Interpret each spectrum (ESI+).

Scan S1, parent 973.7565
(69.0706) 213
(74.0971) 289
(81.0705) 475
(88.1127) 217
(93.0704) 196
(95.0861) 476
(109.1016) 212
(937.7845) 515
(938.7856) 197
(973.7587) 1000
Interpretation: Ion formula probably C61H106KO6+. Another ion of the same compound would help confirm this. Estimated probability 0.78. Elutes at 12.8 min.

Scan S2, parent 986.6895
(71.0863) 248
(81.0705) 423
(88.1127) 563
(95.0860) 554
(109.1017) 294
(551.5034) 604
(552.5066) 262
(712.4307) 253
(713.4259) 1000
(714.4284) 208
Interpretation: Low-mass fragments fit 109.1017 C8H13+, 95.0860 C7H11+, 88.1127 C5H14N+, 81.0705 C6H9+, 71.0863 C5H11+. Formula: undetermined. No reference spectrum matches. Elutes at 12.6 min.

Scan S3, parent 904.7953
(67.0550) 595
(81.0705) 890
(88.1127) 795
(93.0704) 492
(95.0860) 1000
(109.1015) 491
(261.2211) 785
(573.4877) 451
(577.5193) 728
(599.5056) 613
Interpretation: Ion formula probably C56H106NO7+. Estimated probability 0.83. Elutes at 12.6 min.

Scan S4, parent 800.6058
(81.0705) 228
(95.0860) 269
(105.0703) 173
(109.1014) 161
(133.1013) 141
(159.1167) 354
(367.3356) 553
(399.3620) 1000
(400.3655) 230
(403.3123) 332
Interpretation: Low-mass fragments fit 159.1167 C12H15+, 133.1013 C10H13+, 109.1014 C8H13+, 105.0703 C8H9+, 95.0860 C7H11+, 81.0705 C6H9+. Formula: undetermined. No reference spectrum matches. Elutes at 12.6 min.

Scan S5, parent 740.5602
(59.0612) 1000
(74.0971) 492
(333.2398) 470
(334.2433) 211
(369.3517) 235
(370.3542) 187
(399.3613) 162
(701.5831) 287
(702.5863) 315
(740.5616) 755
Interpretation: Low-mass fragments fit 74.0971 C4H12N+, 59.0612 C2H7N2+. Formula: undetermined. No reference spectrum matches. Elutes at 12.6 min.

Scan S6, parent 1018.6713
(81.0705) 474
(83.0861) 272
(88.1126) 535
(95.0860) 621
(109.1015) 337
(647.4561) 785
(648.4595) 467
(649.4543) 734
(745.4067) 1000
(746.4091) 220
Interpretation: Low-mass fragments fit 109.1015 C8H13+, 95.0860 C7H11+, 88.1126 C5H14N+, 83.0861 C6H11+, 81.0705 C6H9+. Formula: undetermined. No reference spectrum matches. Elutes at 12.7 min.

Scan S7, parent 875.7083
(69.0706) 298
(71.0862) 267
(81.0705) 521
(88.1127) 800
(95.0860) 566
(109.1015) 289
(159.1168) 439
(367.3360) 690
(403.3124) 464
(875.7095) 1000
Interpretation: The ion is C55H96NaO6+. Likely class: Glycerolipids. This scan alone may not settle the call. Estimated probability 0.94. Elutes at 12.6 min.

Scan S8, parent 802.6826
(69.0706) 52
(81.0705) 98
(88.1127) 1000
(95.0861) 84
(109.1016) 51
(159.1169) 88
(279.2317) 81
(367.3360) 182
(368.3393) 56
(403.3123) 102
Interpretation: Ion formula probably C48H93NNaO6+. Another ion of the same compound would help confirm this. Estimated probability 0.83. Elutes at 12.6 min.

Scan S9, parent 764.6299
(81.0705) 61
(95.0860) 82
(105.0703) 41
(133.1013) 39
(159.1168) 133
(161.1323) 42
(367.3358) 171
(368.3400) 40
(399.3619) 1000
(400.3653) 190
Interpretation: Low-mass fragments fit 159.1168 C12H15+, 95.0860 C7H11+, 81.0705 C6H9+. Formula: undetermined. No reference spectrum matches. Elutes at 12.6 min.

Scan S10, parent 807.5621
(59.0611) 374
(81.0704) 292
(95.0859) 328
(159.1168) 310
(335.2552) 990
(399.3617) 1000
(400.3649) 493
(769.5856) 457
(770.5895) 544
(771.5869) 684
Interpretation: Precursor loses HCl to 771.5869. Low-mass fragments fit 159.1168 C12H15+, 95.0859 C7H11+, 81.0704 C6H9+, 59.0611 C2H7N2+. Formula: undetermined. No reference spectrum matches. Elutes at 12.6 min.

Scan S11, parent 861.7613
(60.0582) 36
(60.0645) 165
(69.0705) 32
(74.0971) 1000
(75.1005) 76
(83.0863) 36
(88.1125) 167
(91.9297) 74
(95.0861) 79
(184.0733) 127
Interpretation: Ion formula probably C53H101N2O6+. Another ion of the same compound would help confirm this. Estimated probability 0.80. Elutes at 12.7 min.

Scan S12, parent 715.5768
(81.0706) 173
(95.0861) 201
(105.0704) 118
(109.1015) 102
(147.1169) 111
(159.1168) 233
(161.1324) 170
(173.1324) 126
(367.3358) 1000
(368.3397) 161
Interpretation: Ion formula probably C47H80KO2+. Estimated probability 0.52. Elutes at 12.7 min.

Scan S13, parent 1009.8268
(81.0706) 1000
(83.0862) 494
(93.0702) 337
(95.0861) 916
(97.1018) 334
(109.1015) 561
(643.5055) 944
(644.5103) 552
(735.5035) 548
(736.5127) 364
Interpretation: Low-mass fragments fit 109.1015 C8H13+, 97.1018 C7H13+, 95.0861 C7H11+, 93.0702 C7H9+, 83.0862 C6H11+, 81.0706 C6H9+. Formula: undetermined. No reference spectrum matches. Elutes at 12.8 min.

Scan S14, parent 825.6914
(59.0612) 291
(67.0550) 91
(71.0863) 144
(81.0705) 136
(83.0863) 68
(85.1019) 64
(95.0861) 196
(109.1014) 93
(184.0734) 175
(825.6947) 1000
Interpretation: Low-mass fragments fit 109.1014 C8H13+, 95.0861 C7H11+, 85.1019 C6H13+, 83.0863 C6H11+, 81.0705 C6H9+, 71.0863 C5H11+, 67.0550 C5H7+, 59.0612 C2H7N2+. Formula: undetermined. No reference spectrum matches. Elutes at 12.7 min.

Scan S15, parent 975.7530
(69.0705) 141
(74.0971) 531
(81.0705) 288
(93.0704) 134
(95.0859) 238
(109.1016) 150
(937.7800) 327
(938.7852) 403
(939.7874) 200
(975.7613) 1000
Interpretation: Low-mass fragments fit 109.1016 C8H13+, 95.0859 C7H11+, 93.0704 C7H9+, 81.0705 C6H9+, 74.0971 C4H12N+, 69.0705 C5H9+. Formula: undetermined. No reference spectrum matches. Elutes at 12.8 min.

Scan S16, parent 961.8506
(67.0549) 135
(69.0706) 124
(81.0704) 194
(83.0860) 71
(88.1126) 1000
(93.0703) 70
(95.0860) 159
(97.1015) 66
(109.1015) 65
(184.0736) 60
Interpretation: Low-mass fragments fit 97.1015 C7H13+, 95.0860 C7H11+, 93.0703 C7H9+, 88.1126 C5H14N+, 83.0860 C6H11+, 81.0704 C6H9+, 69.0706 C5H9+, 67.0549 C5H7+. Formula: undetermined. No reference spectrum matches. Elutes at 12.7 min.

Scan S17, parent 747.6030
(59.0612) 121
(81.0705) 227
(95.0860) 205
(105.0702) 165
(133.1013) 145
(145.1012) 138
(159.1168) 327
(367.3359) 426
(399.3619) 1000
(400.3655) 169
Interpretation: Low-mass fragments fit 159.1168 C12H15+, 145.1012 C11H13+, 133.1013 C10H13+, 105.0702 C8H9+, 95.0860 C7H11+, 81.0705 C6H9+, 59.0612 C2H7N2+. Tentative formulas, best first: C41H84N2O7P+ 0.12. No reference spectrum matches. Elutes at 12.7 min.

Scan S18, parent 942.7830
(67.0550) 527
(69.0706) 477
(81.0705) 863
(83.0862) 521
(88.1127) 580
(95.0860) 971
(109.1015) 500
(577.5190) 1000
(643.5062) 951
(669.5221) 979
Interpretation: Low-mass fragments fit 109.1015 C8H13+, 95.0860 C7H11+, 88.1127 C5H14N+, 83.0862 C6H11+, 81.0705 C6H9+, 69.0706 C5H9+, 67.0550 C5H7+. Formula: undetermined. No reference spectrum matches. Elutes at 12.7 min.

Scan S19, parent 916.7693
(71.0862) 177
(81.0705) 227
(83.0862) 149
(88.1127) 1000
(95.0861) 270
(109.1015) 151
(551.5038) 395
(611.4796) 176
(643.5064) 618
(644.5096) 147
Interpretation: Low-mass fragments fit 109.1015 C8H13+, 95.0861 C7H11+, 88.1127 C5H14N+, 83.0862 C6H11+, 81.0705 C6H9+, 71.0862 C5H11+. Formula: undetermined. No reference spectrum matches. Elutes at 12.7 min.

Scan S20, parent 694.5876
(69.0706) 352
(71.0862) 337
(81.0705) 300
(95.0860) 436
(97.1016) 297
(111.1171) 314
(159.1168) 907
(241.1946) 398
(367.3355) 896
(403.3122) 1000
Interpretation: C43H81ClNO3+; most likely C43H77ClO3 as [M+NH4]+. No structure assigned. Likely class: Steroids and steroid derivatives. Estimated probability 0.80. Elutes at 12.8 min.
Ranked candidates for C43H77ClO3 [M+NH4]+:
  CCCCCCCCCCCCCCCC(=O)OC1CCC2(C)C3CCC4(C)C(C(C)CCCC(C)C)CCC4C3CC(Cl)C2(O)C1 (in silico), p=0.11
  CCCCCCCCCCCCCCCC(=O)OC1CC2C3CCC(C(C)CCCC(C)C)C3(C)CCC2C2(C)CCC(Cl)CC12O (in silico), p=0.04
  none of these, p=0.85

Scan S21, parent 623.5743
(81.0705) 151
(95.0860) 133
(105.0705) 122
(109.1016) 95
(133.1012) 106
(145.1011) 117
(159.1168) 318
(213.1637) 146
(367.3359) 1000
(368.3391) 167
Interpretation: Ion formula probably C43H75O2+. Likely class: Steroids and steroid derivatives. Estimated probability 0.76. Elutes at 12.6 min.
Ranked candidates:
  CCCCCCCCCCCCCCCC(=O)OC1CCC2(C)C(=CC=C3C2CCC2(C)C3CCC2C(C)CCCC(C)C)C1 as [M+H]+, p=0.17
  CCCCCCCCCCCCCCCC(=O)OC1CCC2(C)C3CCC4(C)C(C(C)CCCC(C)C)CCC4C3CC3OC32C1 as [M+H-H2O]+, p=0.04
  none of these, p=0.79

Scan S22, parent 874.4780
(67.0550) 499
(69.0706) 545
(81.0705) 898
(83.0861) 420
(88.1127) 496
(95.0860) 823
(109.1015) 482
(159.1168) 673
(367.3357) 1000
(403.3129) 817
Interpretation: Low-mass fragments fit 159.1168 C12H15+, 109.1015 C8H13+, 95.0860 C7H11+, 88.1127 C5H14N+, 83.0861 C6H11+, 81.0705 C6H9+, 69.0706 C5H9+, 67.0550 C5H7+. Formula: undetermined. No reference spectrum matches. Elutes at 12.6 min.

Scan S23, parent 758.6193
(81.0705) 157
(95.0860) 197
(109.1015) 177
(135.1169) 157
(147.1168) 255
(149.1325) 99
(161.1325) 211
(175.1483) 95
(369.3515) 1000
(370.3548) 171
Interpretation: Low-mass fragments fit 161.1325 C12H17+, 149.1325 C11H17+, 147.1168 C11H15+, 135.1169 C10H15+, 109.1015 C8H13+, 95.0860 C7H11+, 81.0705 C6H9+. Formula: undetermined. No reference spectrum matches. Elutes at 12.7 min.

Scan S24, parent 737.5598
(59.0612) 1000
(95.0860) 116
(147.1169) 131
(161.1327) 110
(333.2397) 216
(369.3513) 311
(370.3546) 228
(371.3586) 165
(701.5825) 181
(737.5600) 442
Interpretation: Low-mass fragments fit 161.1327 C12H17+, 147.1169 C11H15+, 95.0860 C7H11+, 59.0612 C2H7N2+. Formula: undetermined. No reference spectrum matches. Elutes at 12.6 min.

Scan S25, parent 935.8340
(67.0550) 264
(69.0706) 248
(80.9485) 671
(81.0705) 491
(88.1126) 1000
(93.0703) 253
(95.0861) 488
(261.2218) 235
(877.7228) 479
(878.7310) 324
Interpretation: Ion formula probably C57H111N2O7+. Another ion of the same compound would help confirm this. Estimated probability 0.80. Elutes at 12.8 min.

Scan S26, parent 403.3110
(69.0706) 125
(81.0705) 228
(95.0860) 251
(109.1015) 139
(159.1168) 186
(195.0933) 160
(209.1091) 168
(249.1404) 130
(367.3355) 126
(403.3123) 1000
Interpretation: Precursor loses HCl to 367.3355. Low-mass fragments fit 159.1168 C12H15+, 109.1015 C8H13+, 95.0860 C7H11+, 81.0705 C6H9+, 69.0706 C5H9+. Tentative formulas, best first: C28H39N2+ 0.44. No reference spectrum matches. Elutes at 12.7 min.

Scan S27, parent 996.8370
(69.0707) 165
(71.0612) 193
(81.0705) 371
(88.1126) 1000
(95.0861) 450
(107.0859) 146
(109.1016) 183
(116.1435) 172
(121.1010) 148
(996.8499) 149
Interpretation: Low-mass fragments fit 121.1010 C9H13+, 116.1435 C7H18N+, 109.1016 C8H13+, 95.0861 C7H11+, 88.1126 C5H14N+, 81.0705 C6H9+, 71.0612 C3H7N2+, 69.0707 C5H9+. Formula: undetermined. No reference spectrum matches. Elutes at 12.8 min.

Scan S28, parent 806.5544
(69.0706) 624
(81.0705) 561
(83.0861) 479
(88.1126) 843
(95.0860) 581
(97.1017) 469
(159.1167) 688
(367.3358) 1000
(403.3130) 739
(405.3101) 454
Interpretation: Low-mass fragments fit 159.1167 C12H15+, 97.1017 C7H13+, 95.0860 C7H11+, 88.1126 C5H14N+, 83.0861 C6H11+, 81.0705 C6H9+, 69.0706 C5H9+. Formula: undetermined. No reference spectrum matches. Elutes at 12.8 min.

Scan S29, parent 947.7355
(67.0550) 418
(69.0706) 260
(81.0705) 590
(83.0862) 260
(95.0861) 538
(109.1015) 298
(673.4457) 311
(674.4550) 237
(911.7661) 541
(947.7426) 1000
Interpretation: Precursor loses HCl to 911.7661. Low-mass fragments fit 109.1015 C8H13+, 95.0861 C7H11+, 83.0862 C6H11+, 81.0705 C6H9+, 69.0706 C5H9+, 67.0550 C5H7+. Formula: undetermined. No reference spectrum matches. Elutes at 12.7 min.

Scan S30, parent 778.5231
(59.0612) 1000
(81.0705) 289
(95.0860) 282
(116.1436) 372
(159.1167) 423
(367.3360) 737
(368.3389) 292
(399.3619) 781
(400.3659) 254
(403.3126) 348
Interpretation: Low-mass fragments fit 159.1167 C12H15+, 116.1436 C7H18N+, 95.0860 C7H11+, 81.0705 C6H9+, 59.0612 C2H7N2+. Formula: undetermined. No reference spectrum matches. Elutes at 12.6 min.

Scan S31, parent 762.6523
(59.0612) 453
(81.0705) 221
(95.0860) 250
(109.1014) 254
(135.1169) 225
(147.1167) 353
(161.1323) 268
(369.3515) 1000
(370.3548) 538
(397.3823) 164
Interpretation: Low-mass fragments fit 161.1323 C12H17+, 147.1167 C11H15+, 135.1169 C10H15+, 109.1014 C8H13+, 95.0860 C7H11+, 81.0705 C6H9+, 59.0612 C2H7N2+. Formula: undetermined. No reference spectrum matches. Elutes at 12.8 min.

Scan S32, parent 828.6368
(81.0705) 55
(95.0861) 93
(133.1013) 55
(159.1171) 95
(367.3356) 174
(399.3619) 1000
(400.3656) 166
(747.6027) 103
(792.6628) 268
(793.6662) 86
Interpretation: Precursor loses HCl to 792.6628. Low-mass fragments fit 159.1171 C12H15+, 133.1013 C10H13+, 95.0861 C7H11+, 81.0705 C6H9+. Formula: undetermined. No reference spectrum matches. Elutes at 12.6 min.

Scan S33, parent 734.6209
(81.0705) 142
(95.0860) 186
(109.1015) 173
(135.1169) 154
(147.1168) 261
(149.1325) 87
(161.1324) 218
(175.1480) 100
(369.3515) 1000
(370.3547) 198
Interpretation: Low-mass fragments fit 161.1324 C12H17+, 149.1325 C11H17+, 147.1168 C11H15+, 135.1169 C10H15+, 109.1015 C8H13+, 95.0860 C7H11+, 81.0705 C6H9+. Formula: undetermined. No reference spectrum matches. Elutes at 12.8 min.

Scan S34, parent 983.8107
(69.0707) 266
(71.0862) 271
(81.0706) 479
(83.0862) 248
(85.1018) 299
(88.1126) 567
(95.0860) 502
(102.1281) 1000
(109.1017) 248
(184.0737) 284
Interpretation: Low-mass fragments fit 109.1017 C8H13+, 102.1281 C6H16N+, 95.0860 C7H11+, 88.1126 C5H14N+, 85.1018 C6H13+, 81.0706 C6H9+, 71.0862 C5H11+, 69.0707 C5H9+. Formula: undetermined. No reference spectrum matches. Elutes at 12.7 min.

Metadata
Source: Homo sapiens
Preparation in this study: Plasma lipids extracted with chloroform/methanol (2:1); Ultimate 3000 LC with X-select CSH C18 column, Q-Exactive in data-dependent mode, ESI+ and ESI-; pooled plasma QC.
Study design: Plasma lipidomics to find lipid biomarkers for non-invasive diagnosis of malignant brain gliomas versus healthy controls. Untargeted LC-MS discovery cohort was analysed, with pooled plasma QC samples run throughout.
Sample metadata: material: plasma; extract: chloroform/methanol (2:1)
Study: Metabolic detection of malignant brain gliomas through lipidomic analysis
Keywords: Malignant brain gliomas, Lipidomics
MassIVE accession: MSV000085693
